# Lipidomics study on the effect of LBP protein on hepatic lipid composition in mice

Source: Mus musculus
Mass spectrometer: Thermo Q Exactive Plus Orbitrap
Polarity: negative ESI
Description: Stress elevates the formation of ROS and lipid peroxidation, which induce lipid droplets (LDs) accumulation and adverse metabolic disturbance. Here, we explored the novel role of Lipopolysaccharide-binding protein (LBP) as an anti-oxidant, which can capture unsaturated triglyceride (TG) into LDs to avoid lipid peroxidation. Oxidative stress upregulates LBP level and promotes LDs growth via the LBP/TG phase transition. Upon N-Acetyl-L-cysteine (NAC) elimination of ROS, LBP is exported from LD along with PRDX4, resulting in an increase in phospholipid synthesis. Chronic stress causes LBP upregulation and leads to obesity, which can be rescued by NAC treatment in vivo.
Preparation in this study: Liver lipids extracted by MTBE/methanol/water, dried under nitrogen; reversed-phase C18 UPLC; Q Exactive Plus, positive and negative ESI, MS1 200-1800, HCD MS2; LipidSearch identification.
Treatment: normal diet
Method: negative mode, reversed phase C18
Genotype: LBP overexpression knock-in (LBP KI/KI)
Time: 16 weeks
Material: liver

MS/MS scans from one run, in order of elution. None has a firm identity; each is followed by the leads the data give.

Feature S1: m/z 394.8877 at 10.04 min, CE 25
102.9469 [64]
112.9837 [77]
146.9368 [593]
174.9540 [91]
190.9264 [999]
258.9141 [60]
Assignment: Likely inorganic or metal-containing ion.

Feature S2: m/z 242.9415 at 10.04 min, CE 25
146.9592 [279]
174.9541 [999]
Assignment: Likely inorganic or metal-containing ion. This scan alone may not settle the call.

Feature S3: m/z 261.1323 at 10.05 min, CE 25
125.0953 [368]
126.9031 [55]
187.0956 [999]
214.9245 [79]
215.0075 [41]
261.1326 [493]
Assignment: The ion is C12H21O6-. This scan alone may not settle the call.
Fragment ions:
  m/z 125.0953 C8H13O-
  m/z 187.0956 C9H15O4- loss of C3H6O2
  m/z 261.1326 C12H21O6- precursor

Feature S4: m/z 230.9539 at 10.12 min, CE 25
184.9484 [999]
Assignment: Likely inorganic or metal-containing ion.

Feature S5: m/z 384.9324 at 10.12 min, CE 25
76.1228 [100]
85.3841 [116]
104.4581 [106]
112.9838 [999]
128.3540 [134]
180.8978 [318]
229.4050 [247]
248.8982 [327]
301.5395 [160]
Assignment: Likely inorganic or metal-containing ion.

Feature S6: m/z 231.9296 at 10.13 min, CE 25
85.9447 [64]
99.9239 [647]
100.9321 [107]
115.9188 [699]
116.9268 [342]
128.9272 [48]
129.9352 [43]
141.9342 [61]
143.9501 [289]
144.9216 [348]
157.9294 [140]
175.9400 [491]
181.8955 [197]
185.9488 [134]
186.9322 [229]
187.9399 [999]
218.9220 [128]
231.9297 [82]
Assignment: Likely inorganic or metal-containing ion.

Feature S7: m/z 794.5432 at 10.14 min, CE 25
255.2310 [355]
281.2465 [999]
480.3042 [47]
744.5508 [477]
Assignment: Ion formula probably C42H82ClNO8P-.
Fragment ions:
  m/z 255.2310 C16H31O2-
  m/z 281.2465 C18H33O2-
  m/z 480.3042 C23H47NO7P-

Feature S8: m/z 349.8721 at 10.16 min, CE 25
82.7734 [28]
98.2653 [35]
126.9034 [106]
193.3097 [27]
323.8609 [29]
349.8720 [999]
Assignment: Likely inorganic or metal-containing ion. This scan alone may not settle the call.
